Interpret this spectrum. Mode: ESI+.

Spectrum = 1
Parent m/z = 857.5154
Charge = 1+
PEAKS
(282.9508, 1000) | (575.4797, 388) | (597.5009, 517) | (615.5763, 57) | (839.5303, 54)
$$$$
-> The ion is C43H79NaO13P+. This scan alone may not settle the call. It comes off at 2342 s.

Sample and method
Sample origin: Homo sapiens
MS platform: LTQ Orbitrap Velos
Strain: Calu-3
Material: cultured lung cells, lipid extract
Treatment: mock infection
Extract: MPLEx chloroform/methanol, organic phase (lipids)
Time: 36 h
Method: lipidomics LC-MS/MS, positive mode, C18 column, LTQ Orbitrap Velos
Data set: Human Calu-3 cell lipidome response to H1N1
